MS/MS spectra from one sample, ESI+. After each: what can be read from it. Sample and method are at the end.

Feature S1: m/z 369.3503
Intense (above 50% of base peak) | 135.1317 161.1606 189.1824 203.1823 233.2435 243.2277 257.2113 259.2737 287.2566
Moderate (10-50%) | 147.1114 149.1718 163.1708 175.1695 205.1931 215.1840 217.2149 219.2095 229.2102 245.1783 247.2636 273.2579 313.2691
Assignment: Ion formula probably C27H45+. Some main peaks are unassigned, so the spectrum may be mixed. Retention 28.9 min.

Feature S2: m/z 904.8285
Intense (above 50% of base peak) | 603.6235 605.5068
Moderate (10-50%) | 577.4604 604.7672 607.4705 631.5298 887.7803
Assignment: Ion formula probably C57H110NO6+. Retention 28.9 min.

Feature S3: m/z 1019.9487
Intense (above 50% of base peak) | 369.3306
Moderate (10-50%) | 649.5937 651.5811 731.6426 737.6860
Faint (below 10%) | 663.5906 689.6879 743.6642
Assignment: Ion formula probably C72H123O2+. This scan alone may not settle the call. Some main peaks are unassigned, so the spectrum may be mixed. Retention 29.0 min.

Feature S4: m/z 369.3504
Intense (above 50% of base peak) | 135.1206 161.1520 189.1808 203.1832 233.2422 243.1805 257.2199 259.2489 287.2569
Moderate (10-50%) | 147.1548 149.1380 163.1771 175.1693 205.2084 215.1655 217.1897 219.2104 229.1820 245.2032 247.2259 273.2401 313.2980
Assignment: Ion formula C27H45+; adduct and structure open. This scan alone may not settle the call. Some main peaks are unassigned, so the spectrum may be mixed. Retention 29.0 min.

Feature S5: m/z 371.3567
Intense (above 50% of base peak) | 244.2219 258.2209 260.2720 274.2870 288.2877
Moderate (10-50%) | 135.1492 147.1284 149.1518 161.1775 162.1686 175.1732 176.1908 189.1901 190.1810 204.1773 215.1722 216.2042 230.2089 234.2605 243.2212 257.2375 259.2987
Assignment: Ion formula probably C27H45+. What was isolated is the M+2 isotope of that ion. Retention 29.1 min.

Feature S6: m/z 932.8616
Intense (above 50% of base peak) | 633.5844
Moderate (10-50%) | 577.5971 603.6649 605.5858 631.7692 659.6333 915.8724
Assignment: Ion formula C59H114NO6+; adduct and structure open. Retention 29.1 min.

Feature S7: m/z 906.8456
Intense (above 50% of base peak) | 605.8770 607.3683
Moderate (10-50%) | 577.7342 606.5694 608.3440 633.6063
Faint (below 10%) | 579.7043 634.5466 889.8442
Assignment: Ion formula probably C57H112NO6+. Some main peaks are unassigned, so the spectrum may be mixed. Retention 29.1 min.

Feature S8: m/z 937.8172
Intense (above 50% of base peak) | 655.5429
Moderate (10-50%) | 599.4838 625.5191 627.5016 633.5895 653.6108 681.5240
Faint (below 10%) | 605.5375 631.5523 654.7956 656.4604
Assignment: Ion formula C59H110NaO6+; adduct and structure open. This scan alone may not settle the call. Retention 29.2 min.

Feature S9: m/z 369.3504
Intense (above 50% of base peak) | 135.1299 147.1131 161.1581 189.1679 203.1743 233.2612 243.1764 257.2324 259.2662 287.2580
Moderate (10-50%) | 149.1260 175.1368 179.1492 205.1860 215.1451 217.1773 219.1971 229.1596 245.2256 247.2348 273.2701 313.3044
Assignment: Ion formula probably C27H45+. This scan alone may not settle the call. Some main peaks are unassigned, so the spectrum may be mixed. Retention 29.2 min.

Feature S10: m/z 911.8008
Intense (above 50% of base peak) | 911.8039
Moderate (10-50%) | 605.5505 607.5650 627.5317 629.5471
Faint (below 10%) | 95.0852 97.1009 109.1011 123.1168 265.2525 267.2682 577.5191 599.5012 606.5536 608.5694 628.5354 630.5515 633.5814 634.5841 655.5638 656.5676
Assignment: C57H108NaO6+; most likely C57H108O6 as [M+Na]+. No structure assigned. Likely class: Glycerolipids. Retention 29.2 min.

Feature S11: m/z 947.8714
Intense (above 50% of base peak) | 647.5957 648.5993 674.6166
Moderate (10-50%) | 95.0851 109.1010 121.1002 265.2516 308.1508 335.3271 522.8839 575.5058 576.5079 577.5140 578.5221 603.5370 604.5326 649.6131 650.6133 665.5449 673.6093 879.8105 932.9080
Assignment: Neutral losses: C5H8 to 879.8105. Ion formula probably C59H115N2O6+. This scan alone may not settle the call. Retention 29.2 min.

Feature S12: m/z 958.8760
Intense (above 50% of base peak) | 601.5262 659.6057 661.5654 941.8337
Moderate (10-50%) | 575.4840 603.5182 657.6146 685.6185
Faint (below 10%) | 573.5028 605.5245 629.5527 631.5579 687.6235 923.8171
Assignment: Ion formula C61H116NO6+; adduct and structure open. This scan alone may not settle the call. Retention 29.3 min.

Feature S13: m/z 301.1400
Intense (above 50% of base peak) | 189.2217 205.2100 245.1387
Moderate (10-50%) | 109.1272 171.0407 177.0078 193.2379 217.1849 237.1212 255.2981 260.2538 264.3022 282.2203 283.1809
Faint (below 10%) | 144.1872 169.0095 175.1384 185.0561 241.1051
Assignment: Ion formula probably C16H22NaO4+. This scan alone may not settle the call. Retention 29.3 min.

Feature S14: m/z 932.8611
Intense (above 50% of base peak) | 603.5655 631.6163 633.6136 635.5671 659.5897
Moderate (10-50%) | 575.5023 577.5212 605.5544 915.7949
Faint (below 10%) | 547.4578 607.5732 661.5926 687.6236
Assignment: Ion formula C59H114NO6+; adduct and structure open. Retention 29.3 min.

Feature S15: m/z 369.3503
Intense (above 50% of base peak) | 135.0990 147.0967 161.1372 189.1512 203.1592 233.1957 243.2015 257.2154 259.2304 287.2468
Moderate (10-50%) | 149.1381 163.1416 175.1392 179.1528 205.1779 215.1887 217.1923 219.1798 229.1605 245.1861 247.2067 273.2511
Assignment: Ion formula probably C27H45+. This scan alone may not settle the call. Some main peaks are unassigned, so the spectrum may be mixed. Retention 29.3 min.

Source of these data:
Species: Homo sapiens
This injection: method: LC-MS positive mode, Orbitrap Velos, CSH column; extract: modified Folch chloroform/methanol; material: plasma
Project: From prevention to disease perturbations: A multi-omic assessment of exercise and myocardial infarctions
